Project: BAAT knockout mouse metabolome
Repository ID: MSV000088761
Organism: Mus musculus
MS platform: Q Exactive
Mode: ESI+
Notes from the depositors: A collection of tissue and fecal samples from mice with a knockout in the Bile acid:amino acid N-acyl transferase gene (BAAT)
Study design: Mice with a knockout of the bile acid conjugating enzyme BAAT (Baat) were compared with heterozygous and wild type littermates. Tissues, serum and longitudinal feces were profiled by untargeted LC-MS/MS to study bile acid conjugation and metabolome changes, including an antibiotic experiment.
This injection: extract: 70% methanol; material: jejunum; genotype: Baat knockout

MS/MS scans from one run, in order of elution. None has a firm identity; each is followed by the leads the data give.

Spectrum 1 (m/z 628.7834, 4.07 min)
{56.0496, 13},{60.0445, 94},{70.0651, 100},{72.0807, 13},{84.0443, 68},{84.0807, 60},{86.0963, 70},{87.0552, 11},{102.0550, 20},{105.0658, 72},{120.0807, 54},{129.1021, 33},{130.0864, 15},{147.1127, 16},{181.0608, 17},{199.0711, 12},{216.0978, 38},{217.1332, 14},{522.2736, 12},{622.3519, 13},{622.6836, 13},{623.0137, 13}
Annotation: Low-mass fragments fit 105.0658 C3H9N2O2+, 86.0963 C5H12N+, 84.0443 C4H6NO+, 70.0651 C4H8N+, 60.0445 C2H6NO+. Possible markers: 86.0963 (leucine or isoleucine immonium), 84.0443 (glutamate or glutamine fragment), 70.0651 (proline immonium).

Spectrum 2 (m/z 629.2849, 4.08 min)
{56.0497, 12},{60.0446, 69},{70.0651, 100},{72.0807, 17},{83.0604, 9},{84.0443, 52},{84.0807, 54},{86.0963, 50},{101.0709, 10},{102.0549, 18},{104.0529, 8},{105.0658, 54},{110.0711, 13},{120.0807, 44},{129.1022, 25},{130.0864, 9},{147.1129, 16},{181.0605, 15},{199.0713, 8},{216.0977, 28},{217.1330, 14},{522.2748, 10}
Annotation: Tentative formulas, best first: C24H45N4O15+ 0.18. Low-mass fragments fit 105.0658 C3H9N2O2+, 84.0807 C5H10N+, 84.0443 C4H6NO+, 70.0651 C4H8N+, 60.0446 C2H6NO+. Possible markers: 84.0807 (lysine or pipecolate immonium), 84.0443 (glutamate or glutamine fragment), 70.0651 (proline immonium).

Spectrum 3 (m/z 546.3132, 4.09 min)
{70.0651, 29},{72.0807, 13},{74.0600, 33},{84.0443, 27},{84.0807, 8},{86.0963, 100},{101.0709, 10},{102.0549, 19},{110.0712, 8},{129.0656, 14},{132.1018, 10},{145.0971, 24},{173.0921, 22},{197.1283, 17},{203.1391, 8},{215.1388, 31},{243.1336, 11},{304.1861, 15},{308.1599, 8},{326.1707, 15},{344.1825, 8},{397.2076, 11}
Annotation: C24H44N5O9+; most likely C24H43N5O9 as [M+H]+. No structure assigned. Class: Carboxylic acids and derivatives.

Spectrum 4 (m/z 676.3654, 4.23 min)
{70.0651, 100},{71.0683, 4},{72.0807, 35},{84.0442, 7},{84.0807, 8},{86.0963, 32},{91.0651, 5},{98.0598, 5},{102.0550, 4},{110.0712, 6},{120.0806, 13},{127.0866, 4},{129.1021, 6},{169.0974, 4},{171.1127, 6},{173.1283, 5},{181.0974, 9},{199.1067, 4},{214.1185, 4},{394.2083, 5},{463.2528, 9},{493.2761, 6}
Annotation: C32H50N7O9+; most likely C32H49N7O9 as [M+H]+. No structure assigned. Class: Carboxylic acids and derivatives.

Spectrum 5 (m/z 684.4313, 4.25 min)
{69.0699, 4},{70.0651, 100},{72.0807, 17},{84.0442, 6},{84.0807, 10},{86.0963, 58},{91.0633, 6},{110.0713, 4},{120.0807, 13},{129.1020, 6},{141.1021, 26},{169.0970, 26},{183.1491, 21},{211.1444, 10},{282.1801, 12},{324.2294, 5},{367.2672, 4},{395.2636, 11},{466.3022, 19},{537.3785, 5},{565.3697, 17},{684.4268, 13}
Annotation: Assigned ions: 169.0970 C8H13N2O2+, 86.0963 C5H12N+, 70.0651 C4H8N+. Best ion formula, uncertain: C32H58N7O9+.

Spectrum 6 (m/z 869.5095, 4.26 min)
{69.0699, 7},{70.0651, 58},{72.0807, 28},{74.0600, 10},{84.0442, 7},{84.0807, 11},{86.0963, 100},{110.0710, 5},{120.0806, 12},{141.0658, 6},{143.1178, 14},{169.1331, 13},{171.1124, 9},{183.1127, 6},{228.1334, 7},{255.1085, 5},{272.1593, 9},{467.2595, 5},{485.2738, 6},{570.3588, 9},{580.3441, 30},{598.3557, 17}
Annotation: Low-mass fragments fit 169.1331 C9H17N2O+, 143.1178 C7H15N2O+, 86.0963 C5H12N+, 72.0807 C4H10N+, 70.0651 C4H8N+. Possible markers: 86.0963 (leucine or isoleucine immonium), 70.0651 (proline immonium).

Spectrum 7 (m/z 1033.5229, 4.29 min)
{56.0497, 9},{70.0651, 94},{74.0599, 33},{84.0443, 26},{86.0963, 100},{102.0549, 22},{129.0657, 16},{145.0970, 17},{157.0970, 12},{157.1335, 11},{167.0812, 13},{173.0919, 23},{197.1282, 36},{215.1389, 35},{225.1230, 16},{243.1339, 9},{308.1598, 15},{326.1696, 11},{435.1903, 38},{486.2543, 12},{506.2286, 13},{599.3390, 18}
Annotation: Best ion formula, uncertain: C47H73N10O16+. A better scan would help confirm this.

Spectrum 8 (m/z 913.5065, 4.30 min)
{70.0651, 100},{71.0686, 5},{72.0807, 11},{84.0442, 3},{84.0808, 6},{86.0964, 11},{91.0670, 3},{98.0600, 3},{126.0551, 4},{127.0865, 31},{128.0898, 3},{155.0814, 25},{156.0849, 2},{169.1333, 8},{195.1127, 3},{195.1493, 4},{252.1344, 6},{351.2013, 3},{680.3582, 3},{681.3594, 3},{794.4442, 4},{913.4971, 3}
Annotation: Low-mass fragments fit 155.0814 C7H11N2O2+, 127.0865 C6H11N2O+, 86.0964 C5H12N+, 72.0807 C4H10N+, 70.0651 C4H8N+. Possible markers: 70.0651 (proline immonium).

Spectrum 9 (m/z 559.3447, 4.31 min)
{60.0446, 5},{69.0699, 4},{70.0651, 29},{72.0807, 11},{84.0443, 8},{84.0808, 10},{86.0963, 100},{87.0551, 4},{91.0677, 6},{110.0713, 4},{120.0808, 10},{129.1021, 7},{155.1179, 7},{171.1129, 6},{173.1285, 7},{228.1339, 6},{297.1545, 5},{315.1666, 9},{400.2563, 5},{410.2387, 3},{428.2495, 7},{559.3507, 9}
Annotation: C25H47N6O8+; most likely C25H46N6O8 as [M+H]+. No structure assigned.

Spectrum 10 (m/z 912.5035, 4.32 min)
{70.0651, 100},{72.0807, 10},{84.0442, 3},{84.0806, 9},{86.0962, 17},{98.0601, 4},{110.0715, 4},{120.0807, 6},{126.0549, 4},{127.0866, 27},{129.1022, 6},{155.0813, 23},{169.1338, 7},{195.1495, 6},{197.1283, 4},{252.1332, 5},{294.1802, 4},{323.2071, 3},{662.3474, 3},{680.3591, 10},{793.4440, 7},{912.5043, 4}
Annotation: Low-mass fragments fit 155.0813 C7H11N2O2+, 127.0866 C6H11N2O+, 86.0962 C5H12N+, 72.0807 C4H10N+, 70.0651 C4H8N+. Possible markers: 86.0962 (leucine or isoleucine immonium), 70.0651 (proline immonium).

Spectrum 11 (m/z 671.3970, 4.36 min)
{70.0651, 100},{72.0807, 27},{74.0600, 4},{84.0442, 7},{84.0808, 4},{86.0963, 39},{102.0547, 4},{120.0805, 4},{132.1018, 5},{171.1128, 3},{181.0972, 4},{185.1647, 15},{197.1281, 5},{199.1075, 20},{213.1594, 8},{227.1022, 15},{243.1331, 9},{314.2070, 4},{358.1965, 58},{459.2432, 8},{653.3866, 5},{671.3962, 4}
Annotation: Peaks explained: 358.1965 C16H28N3O6+, 227.1022 C10H15N2O4+, 199.1075 C9H15N2O3+, 86.0963 C5H12N+, 72.0807 C4H10N+, 70.0651 C4H8N+. C31H55N6O10+; most likely C31H54N6O10 as [M+H]+. No structure assigned.

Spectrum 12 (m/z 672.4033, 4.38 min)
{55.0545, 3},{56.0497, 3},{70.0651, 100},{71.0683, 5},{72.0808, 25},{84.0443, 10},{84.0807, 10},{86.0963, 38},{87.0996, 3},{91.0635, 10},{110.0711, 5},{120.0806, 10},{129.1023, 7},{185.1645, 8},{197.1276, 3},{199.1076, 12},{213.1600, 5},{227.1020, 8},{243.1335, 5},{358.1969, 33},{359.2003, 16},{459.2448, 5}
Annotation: Best ion formula, uncertain: C29H54N9O9+. Another ion of the same compound would help confirm this.

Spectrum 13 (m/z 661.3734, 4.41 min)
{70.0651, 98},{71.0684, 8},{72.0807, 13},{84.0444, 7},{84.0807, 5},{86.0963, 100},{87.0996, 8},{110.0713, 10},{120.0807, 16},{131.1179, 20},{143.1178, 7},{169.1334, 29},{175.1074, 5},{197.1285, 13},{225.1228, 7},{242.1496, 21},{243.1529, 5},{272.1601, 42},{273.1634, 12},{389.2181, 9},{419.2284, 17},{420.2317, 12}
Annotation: C32H50N7O8+; most likely C32H49N7O8 as [M+H]+. No structure assigned. What was isolated is the M+1 isotope of that ion.

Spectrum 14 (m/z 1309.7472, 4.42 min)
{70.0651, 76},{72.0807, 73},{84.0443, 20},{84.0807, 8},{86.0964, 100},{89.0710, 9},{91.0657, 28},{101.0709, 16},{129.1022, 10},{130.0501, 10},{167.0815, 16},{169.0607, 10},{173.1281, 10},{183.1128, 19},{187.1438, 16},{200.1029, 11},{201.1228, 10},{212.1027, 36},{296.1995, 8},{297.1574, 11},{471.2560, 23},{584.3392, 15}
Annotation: Low-mass fragments fit 167.0815 C8H11N2O2+, 86.0964 C5H12N+, 84.0443 C4H6NO+, 72.0807 C4H10N+, 70.0651 C4H8N+. Possible markers: 86.0964 (leucine or isoleucine immonium), 84.0443 (glutamate or glutamine fragment), 70.0651 (proline immonium).

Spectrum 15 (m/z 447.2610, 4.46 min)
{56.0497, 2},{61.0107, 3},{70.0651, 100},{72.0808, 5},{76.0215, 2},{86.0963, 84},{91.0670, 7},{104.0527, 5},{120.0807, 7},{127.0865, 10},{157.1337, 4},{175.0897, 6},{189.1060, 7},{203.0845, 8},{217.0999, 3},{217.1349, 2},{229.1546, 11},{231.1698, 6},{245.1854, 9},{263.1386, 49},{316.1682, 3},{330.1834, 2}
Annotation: Best ion formula, uncertain: C20H39N4O5S+.

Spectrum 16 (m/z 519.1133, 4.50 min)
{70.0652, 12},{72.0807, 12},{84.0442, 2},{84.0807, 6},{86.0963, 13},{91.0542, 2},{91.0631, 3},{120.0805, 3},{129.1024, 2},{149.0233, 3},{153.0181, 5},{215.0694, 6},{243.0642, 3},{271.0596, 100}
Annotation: Low-mass fragments fit 86.0963 C5H12N+, 84.0807 C5H10N+, 72.0807 C4H10N+, 70.0652 C4H8N+.

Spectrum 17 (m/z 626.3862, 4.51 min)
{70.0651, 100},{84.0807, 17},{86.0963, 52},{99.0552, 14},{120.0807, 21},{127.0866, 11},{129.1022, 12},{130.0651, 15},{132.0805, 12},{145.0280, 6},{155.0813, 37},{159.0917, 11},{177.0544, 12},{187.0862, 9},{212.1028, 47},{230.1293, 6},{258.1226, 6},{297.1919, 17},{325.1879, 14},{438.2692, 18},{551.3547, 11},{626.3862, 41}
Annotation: Assigned ions: 86.0963 C5H12N+, 70.0651 C4H8N+. Tentatively CCC(C)C(NC(=O)CNC(=O)C(CC(C)C)NC(=O)C1CCCN1)C(=O)NC(C(=O)NCC(=O)NCC(=O)O)C(C)CC or a related isomer (C29H51N7O8, [M+H]+). Class: Polypeptides.

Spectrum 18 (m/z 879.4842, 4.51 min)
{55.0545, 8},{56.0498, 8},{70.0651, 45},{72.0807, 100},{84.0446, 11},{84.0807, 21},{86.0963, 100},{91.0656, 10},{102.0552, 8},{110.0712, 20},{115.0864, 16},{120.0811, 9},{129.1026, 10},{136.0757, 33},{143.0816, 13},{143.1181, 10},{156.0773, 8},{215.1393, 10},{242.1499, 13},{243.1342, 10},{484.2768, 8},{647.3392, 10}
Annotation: Best ion formula, uncertain: C41H67N8O13+.

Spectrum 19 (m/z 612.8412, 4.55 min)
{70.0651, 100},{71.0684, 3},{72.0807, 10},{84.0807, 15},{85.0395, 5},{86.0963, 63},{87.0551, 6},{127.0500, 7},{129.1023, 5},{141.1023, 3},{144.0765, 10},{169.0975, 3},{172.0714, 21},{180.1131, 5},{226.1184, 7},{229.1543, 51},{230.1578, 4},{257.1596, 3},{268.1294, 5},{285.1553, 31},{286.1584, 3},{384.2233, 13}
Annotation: Low-mass fragments fit 172.0714 C6H10N3O3+, 86.0963 C5H12N+, 84.0807 C5H10N+, 72.0807 C4H10N+, 70.0651 C4H8N+. Possible markers: 86.0963 (leucine or isoleucine immonium), 70.0651 (proline immonium).

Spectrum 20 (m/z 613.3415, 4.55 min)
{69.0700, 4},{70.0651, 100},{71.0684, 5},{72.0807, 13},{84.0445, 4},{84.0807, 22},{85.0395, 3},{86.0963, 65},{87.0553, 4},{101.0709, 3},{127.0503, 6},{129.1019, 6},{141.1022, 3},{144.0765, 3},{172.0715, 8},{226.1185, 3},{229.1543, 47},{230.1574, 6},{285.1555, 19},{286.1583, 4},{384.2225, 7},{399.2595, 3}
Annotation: Tentative formulas, best first: C33H49N4O5S+ 0.11. Low-mass fragments fit 172.0715 C6H10N3O3+, 86.0963 C5H12N+, 84.0807 C5H10N+, 72.0807 C4H10N+, 70.0651 C4H8N+. Possible markers: 86.0963 (leucine or isoleucine immonium), 84.0807 (lysine or pipecolate immonium), 70.0651 (proline immonium).

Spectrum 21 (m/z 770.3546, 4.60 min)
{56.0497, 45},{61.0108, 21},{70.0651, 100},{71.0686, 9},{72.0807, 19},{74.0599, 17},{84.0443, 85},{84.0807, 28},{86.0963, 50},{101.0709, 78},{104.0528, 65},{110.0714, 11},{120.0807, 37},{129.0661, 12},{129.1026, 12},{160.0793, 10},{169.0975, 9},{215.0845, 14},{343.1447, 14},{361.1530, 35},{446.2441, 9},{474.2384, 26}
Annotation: Low-mass fragments fit 101.0709 C4H9N2O+, 86.0963 C5H12N+, 84.0443 C4H6NO+, 70.0651 C4H8N+, 56.0497 C3H6N+. Possible markers: 86.0963 (leucine or isoleucine immonium), 84.0443 (glutamate or glutamine fragment), 70.0651 (proline immonium).

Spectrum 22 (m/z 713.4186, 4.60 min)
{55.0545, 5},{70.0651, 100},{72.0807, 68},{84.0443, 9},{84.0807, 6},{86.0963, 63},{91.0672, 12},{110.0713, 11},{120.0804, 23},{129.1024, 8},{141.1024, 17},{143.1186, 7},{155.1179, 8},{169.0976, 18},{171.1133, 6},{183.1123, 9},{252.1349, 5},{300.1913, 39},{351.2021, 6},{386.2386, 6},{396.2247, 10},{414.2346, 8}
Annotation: Best ion formula, uncertain: C32H57N8O10+. Another ion of the same compound would help confirm this.
